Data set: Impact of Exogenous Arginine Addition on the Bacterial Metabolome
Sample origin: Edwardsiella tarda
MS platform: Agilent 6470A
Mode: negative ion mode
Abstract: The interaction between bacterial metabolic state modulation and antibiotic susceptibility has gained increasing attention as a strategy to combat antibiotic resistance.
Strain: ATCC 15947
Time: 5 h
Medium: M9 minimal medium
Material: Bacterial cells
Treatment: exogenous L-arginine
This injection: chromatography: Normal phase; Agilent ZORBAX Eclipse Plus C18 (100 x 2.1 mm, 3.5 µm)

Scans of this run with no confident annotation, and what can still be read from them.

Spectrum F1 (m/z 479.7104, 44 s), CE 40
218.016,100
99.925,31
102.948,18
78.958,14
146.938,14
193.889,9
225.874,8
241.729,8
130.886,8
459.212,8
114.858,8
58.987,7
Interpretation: Likely inorganic or metal-containing ion. (p = 0.65) The spectrum may be mixed.

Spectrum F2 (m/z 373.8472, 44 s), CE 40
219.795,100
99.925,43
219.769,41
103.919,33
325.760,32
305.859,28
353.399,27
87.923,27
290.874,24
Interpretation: Likely inorganic or metal-containing ion. (p = 0.65)

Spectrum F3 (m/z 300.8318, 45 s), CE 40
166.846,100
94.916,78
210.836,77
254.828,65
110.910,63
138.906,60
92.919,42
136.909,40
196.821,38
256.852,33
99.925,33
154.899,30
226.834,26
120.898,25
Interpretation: Likely inorganic or metal-containing ion. (p = 0.65)
